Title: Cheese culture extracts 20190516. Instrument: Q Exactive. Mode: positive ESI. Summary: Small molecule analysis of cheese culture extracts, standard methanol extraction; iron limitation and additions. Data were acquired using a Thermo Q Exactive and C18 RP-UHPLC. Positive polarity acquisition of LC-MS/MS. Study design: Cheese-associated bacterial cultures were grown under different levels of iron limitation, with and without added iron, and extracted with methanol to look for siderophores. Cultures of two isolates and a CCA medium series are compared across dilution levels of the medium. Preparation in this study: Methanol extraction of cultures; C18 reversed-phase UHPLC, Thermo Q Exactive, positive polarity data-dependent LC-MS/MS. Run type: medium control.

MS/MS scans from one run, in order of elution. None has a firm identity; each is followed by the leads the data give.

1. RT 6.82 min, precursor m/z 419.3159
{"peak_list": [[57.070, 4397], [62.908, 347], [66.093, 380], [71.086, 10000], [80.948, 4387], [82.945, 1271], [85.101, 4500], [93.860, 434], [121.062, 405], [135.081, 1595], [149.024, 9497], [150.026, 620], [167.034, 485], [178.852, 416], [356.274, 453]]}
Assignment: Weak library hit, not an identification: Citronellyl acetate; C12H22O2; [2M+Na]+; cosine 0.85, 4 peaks. Formula candidates: C26H43O4+, score 0.81. The first would be C26H42O4 as [M+H]+. If C26H43O4+: peaks explained: 167.034 C8H7O4+, 149.024 C8H5O3+, 135.081 C9H11O+, 85.101 C6H13+, 71.086 C5H11+, 57.070 C4H9+.

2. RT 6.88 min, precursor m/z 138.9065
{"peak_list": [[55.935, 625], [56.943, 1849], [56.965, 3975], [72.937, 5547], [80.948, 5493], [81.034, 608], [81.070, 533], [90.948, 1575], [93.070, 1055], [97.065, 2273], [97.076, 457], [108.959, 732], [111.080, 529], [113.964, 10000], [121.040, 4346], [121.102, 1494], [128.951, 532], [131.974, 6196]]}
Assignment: Likely inorganic or metal-containing ion. Estimated probability 0.80.

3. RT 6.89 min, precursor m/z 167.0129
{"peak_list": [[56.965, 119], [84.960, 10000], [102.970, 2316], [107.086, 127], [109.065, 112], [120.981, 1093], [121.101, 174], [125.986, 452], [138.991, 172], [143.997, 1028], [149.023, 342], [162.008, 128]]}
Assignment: Likely inorganic or metal-containing ion. Estimated probability 0.80.

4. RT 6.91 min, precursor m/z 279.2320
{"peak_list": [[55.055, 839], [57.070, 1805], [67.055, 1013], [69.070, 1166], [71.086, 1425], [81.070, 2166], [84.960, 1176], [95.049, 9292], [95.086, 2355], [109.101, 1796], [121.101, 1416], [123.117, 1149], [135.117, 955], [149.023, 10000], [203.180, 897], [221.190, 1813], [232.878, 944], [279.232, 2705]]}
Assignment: Composition C18H31O2+; not identified further. Estimated probability 0.92.
Assigned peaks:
- 279.232 = C18H31O2+ precursor
- 221.190 = C15H25O+
- 203.180 = C15H23+
- 135.117 = C10H15+
- 123.117 = C9H15+
- 121.101 = C9H13+
- 109.101 = C8H13+
- 95.086 = C7H11+
- 95.049 = C6H7O+
- 81.070 = C6H9+
- 71.086 = C5H11+
- 69.070 = C5H9+
- 67.055 = C5H7+
- 57.070 = C4H9+
- 55.055 = C4H7+

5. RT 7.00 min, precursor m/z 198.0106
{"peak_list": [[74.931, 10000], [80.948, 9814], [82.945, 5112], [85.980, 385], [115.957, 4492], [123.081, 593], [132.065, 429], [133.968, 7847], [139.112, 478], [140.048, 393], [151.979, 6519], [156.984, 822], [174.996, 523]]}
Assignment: Likely inorganic or metal-containing ion. Estimated probability 0.80.

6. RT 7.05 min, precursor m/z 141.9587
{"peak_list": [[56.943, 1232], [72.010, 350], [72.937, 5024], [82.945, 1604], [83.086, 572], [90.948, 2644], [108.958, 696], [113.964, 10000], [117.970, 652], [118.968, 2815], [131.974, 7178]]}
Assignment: Likely inorganic or metal-containing ion. Estimated probability 0.80.

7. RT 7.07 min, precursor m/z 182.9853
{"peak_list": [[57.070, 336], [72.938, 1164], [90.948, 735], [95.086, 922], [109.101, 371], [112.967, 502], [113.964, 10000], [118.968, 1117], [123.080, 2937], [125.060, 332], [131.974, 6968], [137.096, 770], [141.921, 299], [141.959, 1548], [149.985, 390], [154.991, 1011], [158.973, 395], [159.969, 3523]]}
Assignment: Likely inorganic or metal-containing ion. Estimated probability 0.80.

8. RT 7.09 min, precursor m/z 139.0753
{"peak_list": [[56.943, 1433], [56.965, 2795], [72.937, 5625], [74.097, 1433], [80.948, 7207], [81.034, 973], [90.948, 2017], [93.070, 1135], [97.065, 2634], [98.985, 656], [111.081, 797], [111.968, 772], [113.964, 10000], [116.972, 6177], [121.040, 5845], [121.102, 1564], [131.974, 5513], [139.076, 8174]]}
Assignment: Likely formula C8H10O2 ([M+H]+, ion C8H11O2+). Some main peaks are unassigned, so the spectrum may be mixed.

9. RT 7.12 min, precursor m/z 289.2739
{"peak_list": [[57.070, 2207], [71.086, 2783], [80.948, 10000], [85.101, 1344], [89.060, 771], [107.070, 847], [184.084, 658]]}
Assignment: Tentative composition C17H37O3+. The call may need more than this one scan. Some main peaks are unassigned, so the spectrum may be mixed.

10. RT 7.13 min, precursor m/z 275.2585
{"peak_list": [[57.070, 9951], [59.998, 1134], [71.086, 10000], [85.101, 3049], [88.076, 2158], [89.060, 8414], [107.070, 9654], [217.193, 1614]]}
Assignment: Likely 2-(2-dodecoxyethoxy)ethanol, CCCCCCCCCCCCOCCOCCO or a close isomer (C16H34O3, [M+H]+). Estimated probability 0.76.
Possible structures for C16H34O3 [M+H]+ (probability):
- 2-(2-dodecoxyethoxy)ethanol, CCCCCCCCCCCCOCCOCCO 76%
- none of these 24%
Assigned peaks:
- 107.070 = C4H11O3+
- 85.101 = C6H13+
- 71.086 = C5H11+
- 57.070 = C4H9+

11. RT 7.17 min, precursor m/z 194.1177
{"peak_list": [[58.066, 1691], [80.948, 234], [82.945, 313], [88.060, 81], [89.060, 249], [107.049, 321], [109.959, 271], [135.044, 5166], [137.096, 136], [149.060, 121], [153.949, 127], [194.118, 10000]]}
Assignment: Likely formula C11H16NO2 ([M]+, ion C11H16NO2+). Estimated probability 0.87.
Possible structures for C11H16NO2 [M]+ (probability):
- (4-carboxyphenyl)methyl-trimethylazanium, C[N+](C)(C)Cc1ccc(C(=O)O)cc1 55%
- (3-carboxyphenyl)methyl-trimethylazanium, C[N+](C)(C)Cc1cccc(C(=O)O)c1 6%
- none of these 39%
Assigned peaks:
- 194.118 = C11H16NO2+ precursor
- 135.044 = C8H7O2+
- 107.049 = C7H7O+
- 58.066 = C3H8N+

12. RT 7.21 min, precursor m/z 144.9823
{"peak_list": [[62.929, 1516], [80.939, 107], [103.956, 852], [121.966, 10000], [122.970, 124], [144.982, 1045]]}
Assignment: Likely inorganic or metal-containing ion. Estimated probability 0.80.

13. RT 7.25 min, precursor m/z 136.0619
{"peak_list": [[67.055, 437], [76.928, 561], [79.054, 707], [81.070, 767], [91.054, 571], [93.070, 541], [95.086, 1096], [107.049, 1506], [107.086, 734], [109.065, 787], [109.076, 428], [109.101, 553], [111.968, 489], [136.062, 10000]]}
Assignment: Tentative composition C5H6N5+. The call may need more than this one scan.

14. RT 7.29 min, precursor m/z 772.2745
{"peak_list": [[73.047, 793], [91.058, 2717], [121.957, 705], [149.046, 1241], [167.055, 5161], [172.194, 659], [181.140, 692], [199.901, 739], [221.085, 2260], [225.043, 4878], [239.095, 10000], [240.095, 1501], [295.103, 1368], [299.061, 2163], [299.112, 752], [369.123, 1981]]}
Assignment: Likely siloxane background ion. Estimated probability 0.95.

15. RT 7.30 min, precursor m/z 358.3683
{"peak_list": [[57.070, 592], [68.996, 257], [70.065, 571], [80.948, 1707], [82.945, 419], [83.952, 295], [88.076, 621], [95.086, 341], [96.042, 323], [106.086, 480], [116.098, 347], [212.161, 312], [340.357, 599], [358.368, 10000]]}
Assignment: Tentative composition C22H48NO2+.

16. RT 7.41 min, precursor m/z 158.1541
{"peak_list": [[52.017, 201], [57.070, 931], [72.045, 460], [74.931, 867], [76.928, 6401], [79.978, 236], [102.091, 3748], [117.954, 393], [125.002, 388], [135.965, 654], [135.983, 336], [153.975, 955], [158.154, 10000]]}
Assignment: Likely formula C9H19NO ([M+H]+, ion C9H20NO+).

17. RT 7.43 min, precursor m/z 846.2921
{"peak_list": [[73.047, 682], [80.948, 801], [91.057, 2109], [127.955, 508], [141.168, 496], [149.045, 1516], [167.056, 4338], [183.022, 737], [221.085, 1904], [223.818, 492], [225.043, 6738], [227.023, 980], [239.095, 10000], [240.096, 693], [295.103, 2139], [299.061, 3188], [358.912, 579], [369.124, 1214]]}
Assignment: Likely siloxane background ion. Estimated probability 0.95.

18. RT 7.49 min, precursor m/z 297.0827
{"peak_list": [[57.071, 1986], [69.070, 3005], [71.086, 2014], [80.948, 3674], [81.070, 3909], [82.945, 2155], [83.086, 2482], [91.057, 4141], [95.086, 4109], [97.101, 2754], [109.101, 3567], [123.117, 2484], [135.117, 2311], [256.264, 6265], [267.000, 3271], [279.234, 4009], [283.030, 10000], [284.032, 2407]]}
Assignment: Likely metal adduct ion. Estimated probability 0.59.

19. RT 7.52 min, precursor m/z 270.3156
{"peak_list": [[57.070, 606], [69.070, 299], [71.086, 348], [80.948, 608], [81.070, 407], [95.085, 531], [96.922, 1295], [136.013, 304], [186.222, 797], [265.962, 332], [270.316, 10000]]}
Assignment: Composition C18H40N+; not identified further.

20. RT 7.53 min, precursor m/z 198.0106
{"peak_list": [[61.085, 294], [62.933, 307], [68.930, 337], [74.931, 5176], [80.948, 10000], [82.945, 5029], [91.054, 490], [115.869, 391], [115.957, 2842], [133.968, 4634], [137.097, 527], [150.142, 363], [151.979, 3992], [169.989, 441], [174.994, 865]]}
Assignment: Likely inorganic or metal-containing ion. Estimated probability 0.80.

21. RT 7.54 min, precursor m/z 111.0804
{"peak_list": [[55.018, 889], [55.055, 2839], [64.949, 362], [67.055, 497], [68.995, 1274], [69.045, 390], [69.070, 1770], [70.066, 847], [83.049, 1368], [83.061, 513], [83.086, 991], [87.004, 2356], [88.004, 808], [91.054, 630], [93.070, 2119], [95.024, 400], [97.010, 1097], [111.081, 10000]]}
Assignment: Losses from the precursor: H2O to 93.070, CO to 83.086, C2H4 to 83.049, C2H2O to 69.070. Low-mass fragments fit 93.070 C7H9+, 83.086 C6H11+, 83.061 C4H7N2+, 83.049 C5H7O+, 70.066 C4H8N+, 69.070 C5H9+, 69.045 C3H5N2+, 67.055 C5H7+, 55.055 C4H7+, 55.018 C3H3O+. Often a marker: 70.066 (proline immonium); isomers are possible.

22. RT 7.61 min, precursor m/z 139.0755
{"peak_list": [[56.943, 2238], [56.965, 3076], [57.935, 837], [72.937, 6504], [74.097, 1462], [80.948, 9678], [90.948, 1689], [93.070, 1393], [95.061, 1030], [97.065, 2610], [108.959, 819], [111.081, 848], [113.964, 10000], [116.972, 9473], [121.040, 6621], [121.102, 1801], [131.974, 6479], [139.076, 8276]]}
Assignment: Likely formula C8H10O2 ([M+H]+, ion C8H11O2+). Some main peaks are unassigned, so the spectrum may be mixed.

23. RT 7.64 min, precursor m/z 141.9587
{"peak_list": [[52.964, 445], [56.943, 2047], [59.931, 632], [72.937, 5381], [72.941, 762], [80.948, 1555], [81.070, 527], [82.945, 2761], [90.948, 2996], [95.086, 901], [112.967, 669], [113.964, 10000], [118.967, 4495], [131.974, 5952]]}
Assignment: Likely inorganic or metal-containing ion. Estimated probability 0.80.

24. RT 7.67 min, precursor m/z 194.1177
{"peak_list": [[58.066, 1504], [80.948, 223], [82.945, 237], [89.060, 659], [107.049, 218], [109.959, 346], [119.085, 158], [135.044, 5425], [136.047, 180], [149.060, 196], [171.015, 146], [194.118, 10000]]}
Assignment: Likely formula C11H16NO2 ([M]+, ion C11H16NO2+). Estimated probability 0.86.
Possible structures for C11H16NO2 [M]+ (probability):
- (4-carboxyphenyl)methyl-trimethylazanium, C[N+](C)(C)Cc1ccc(C(=O)O)cc1 54%
- (3-carboxyphenyl)methyl-trimethylazanium, C[N+](C)(C)Cc1cccc(C(=O)O)c1 6%
- none of these 40%
Assigned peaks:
- 194.118 = C11H16NO2+ precursor
- 135.044 = C8H7O2+
- 107.049 = C7H7O+
- 58.066 = C3H8N+

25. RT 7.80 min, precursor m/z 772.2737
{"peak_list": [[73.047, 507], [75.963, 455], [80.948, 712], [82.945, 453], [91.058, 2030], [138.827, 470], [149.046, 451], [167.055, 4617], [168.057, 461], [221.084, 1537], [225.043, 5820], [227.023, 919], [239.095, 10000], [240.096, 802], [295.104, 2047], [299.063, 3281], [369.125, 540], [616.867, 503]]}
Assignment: Likely siloxane background ion. Estimated probability 0.95.
